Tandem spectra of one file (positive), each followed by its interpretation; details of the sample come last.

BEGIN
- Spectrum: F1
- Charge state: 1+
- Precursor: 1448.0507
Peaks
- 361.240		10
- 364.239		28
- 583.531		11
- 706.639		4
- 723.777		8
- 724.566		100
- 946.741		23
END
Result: Tentative composition C82H149N2O14P2+. Another ion of the same compound would help confirm this. Some main peaks are unassigned, so the spectrum may be mixed. Retention time: 55.4 min.

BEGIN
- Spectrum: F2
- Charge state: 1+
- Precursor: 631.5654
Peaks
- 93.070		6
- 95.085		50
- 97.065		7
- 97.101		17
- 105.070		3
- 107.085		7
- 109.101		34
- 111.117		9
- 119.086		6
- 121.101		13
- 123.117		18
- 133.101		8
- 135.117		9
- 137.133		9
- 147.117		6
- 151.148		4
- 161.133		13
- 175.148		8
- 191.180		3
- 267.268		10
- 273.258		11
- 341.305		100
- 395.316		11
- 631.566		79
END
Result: Likely formula C41H76O5 ([M+H-H2O]+, ion C41H75O4+). Class: Glycerolipids. Retention time: 54.3 min.
Peak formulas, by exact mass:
93.070: C7H9+
95.085: C7H11+
97.065: C6H9O+
97.101: C7H13+
107.085: C8H11+
109.101: C8H13+
111.117: C8H15+
119.086: C9H11+
121.101: C9H13+
123.117: C9H15+
133.101: C10H13+
135.117: C10H15+
137.133: C10H17+
147.117: C11H15+
151.148: C11H19+
161.133: C12H17+
175.148: C13H19+
267.268: C18H35O+
273.258: C20H33+
341.305: C21H41O3+
395.316: C24H43O4+
631.566: C41H75O4+ (precursor)

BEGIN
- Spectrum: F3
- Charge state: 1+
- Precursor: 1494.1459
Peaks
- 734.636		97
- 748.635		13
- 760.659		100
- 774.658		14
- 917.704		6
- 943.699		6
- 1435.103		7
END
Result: Tentative composition C80H164N2NaO16P2+. Another ion of the same compound would help confirm this. Some main peaks are unassigned, so the spectrum may be mixed. Retention time: 55.3 min.

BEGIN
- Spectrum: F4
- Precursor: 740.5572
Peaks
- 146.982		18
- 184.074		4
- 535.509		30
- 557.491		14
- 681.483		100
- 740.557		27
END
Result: Tentatively the lipid PC O-32:1 (C40H80NO7P, [M+Na]+). Retention time: 55.1 min.
Peak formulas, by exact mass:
146.982: C2H5NaO4P+
535.509: C35H67O3+
681.483: C37H71NaO7P+ (loss of C3H9N)
740.557: C40H80NNaO7P+ (precursor)

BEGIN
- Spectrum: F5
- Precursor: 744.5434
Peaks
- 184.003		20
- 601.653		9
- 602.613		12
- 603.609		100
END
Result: Tentative composition C41H77NO8P+. What was isolated is the M+2 isotope of that ion. Retention time: 54.7 min.

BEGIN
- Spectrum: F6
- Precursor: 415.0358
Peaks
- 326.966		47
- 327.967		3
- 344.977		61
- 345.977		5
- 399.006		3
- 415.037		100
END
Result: Likely inorganic or metal-containing ion. Retention time: 55.5 min.

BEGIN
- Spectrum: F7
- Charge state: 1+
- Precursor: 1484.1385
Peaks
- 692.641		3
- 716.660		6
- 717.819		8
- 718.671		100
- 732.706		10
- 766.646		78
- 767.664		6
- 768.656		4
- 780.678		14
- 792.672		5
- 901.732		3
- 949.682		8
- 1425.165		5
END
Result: Tentative composition C84H161N2O14P2+. Another ion of the same compound would help confirm this. Some main peaks are unassigned, so the spectrum may be mixed. Retention time: 55.0 min.

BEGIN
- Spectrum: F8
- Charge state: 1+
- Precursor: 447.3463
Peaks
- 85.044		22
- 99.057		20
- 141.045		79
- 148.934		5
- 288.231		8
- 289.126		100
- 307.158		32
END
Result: Tentative composition C28H47O4+. This scan alone may not settle the call. Some main peaks are unassigned, so the spectrum may be mixed. Retention time: 54.5 min.

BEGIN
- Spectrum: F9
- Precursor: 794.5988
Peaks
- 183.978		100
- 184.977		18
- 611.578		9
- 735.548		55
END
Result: Tentative composition C46H83NO7P+. What was isolated is the M+2 isotope of that ion. Retention time: 54.7 min.

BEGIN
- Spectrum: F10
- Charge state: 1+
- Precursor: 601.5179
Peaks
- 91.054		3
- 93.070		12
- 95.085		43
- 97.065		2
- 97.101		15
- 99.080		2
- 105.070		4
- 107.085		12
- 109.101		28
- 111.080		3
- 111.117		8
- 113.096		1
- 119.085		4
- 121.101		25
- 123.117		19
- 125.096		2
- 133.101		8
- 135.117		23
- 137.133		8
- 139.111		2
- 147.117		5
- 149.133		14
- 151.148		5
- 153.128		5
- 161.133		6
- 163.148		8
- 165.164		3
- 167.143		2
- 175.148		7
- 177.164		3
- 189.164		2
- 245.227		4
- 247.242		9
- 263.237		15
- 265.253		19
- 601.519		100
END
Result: Likely formula C39H70O5 ([M+H-H2O]+, ion C39H69O4+). Retention time: 54.4 min.
Peak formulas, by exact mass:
91.054: C7H7+
93.070: C7H9+
95.085: C7H11+
97.065: C6H9O+
97.101: C7H13+
99.080: C6H11O+
105.070: C8H9+
107.085: C8H11+
109.101: C8H13+
111.080: C7H11O+
111.117: C8H15+
119.085: C9H11+
121.101: C9H13+
123.117: C9H15+
125.096: C8H13O+
133.101: C10H13+
135.117: C10H15+
137.133: C10H17+
147.117: C11H15+
149.133: C11H17+
151.148: C11H19+
153.128: C10H17O+
161.133: C12H17+
163.148: C12H19+
165.164: C12H21+
167.143: C11H19O+
175.148: C13H19+
177.164: C13H21+
189.164: C14H21+
245.227: C18H29+
247.242: C18H31+
263.237: C18H31O+
265.253: C18H33O+
601.519: C39H69O4+ (precursor)

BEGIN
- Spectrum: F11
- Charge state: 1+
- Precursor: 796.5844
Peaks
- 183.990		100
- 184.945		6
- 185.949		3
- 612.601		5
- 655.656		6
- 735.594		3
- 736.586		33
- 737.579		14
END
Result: Tentative composition C45H83NO8P+. This scan alone may not settle the call. Some main peaks are unassigned, so the spectrum may be mixed. Retention time: 54.8 min.

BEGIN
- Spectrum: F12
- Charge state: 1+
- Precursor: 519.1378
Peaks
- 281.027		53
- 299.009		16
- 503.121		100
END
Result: Likely siloxane background ion. This scan alone may not settle the call. Retention time: 55.6 min.

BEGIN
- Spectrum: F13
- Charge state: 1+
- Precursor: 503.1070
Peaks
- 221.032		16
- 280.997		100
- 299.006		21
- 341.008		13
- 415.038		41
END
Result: Likely siloxane background ion. This scan alone may not settle the call. Retention time: 55.6 min.

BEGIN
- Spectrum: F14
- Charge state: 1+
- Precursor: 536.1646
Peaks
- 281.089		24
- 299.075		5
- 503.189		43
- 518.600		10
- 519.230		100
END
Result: Likely siloxane background ion. This scan alone may not settle the call. Retention time: 55.4 min.

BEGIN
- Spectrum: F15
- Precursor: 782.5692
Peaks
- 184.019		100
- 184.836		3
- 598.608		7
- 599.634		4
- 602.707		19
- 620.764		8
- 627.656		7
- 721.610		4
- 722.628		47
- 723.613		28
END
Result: Composition C44H81NO8P+; not identified further. Some main peaks are unassigned, so the spectrum may be mixed. Retention time: 54.5 min.

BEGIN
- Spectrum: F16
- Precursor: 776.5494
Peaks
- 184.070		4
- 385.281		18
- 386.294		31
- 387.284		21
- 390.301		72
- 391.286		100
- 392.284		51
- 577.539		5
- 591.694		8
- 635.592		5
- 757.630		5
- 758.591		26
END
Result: Tentative composition C45H77NO7P+. What was isolated is the M+2 isotope of that ion. Retention time: 55.1 min.

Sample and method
Organism or sample type: Homo sapiens
Instrument: LTQ Orbitrap Velos
Sample metadata: method: lipidomics, positive mode; material: Calu-3 2B4 cells; time: 3 hours; treatment: MERS-CoV expressing RFP infection
Study: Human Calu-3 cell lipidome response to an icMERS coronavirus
